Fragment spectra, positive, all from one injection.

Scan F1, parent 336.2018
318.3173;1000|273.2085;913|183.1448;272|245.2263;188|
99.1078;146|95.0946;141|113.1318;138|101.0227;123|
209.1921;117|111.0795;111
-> By mass alone: 113.1318 C8H17+, 101.0227 C4H5O3+. Formula: undetermined. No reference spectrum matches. RT = 4.9 min

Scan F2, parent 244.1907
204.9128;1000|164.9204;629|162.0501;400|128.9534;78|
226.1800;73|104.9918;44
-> Ion formula probably C13H26NO3+. A better scan would help confirm this. Much of the strong signal is not assigned to this ion. RT = 3.3 min

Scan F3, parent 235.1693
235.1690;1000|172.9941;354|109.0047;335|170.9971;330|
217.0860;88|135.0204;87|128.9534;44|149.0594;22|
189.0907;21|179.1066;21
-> Ion formula probably C15H23O2+. This spectrum alone may not be enough to confirm it. RT = 5.2 min

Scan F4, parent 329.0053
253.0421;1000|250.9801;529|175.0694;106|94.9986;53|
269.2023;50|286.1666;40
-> Ranked ion formulas (unconfirmed): C15H9N2O3S2+ (49% of fragment height). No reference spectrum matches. RT = 1.5 min

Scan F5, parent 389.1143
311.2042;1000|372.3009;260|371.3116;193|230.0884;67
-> Composition C17H22N2NaO5S+; not identified further. Another ion of the same compound would help confirm this. Much of the strong signal is not assigned to this ion. RT = 3.8 min

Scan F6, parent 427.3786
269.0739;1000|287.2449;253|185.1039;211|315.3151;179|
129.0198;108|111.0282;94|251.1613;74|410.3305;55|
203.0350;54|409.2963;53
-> Ion formula probably C26H51O4+. A better scan would help confirm this. Much of the strong signal is not assigned to this ion. RT = 1.8 min

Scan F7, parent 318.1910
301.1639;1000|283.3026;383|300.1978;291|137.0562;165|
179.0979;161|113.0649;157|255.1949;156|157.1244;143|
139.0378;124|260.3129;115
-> Precursor loses NH3 to 301.1639. Formula: undetermined. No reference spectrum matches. RT = 5.0 min

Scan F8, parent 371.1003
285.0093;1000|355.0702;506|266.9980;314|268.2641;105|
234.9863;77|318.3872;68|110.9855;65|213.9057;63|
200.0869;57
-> Reads as siloxane background ion. A better scan would help confirm this. (p = 0.90). RT = 0.2 min

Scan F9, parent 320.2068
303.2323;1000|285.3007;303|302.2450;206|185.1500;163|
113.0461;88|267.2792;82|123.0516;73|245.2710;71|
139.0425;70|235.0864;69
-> Ion formula probably C15H30NO6+. A better scan would help confirm this. Much of the strong signal is not assigned to this ion. RT = 4.3 min

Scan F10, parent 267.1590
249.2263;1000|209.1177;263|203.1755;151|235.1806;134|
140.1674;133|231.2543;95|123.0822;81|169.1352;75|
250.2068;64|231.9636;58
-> Composition C15H23O4+; not identified further. A better scan would help confirm this. Much of the strong signal is not assigned to this ion. RT = 5.1 min

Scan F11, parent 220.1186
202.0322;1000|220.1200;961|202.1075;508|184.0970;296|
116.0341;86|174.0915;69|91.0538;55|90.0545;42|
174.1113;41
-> Composition C9H18NO5+; not identified further. RT = 2.8 min

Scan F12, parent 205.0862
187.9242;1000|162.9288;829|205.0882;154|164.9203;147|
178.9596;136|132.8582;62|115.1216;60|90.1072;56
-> Reads as inorganic or metal-containing ion. (p = 0.80). RT = 2.3 min

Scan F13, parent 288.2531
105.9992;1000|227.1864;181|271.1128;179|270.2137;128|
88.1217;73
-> Ion formula probably C16H34NO3+. Much of the strong signal is not assigned to this ion. RT = 3.0 min

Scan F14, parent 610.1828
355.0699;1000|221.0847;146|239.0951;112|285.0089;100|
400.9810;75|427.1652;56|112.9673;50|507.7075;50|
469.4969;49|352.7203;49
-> Reads as siloxane background ion. A better scan would help confirm this. (p = 0.93). RT = 0.5 min

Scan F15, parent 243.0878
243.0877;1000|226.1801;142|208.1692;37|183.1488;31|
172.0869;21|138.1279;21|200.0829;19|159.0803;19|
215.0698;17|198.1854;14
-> Precursor loses HNCO to 200.0829. By mass alone: 172.0869 C10H10N3+, 138.1279 C9H16N+. Formula: undetermined. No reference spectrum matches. RT = 4.6 min

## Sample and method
Species: Homo sapiens
MS platform: LTQ Orbitrap Velos
Study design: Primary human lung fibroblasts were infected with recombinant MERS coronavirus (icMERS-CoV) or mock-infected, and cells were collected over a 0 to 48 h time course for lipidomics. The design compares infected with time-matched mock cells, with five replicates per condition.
Treatment: mock infection (no virus)
Time: 12 h
Method: lipidomics LC-MS/MS, positive mode, HSS T3, LTQ Orbitrap Velos
Material: primary lung fibroblasts
Title: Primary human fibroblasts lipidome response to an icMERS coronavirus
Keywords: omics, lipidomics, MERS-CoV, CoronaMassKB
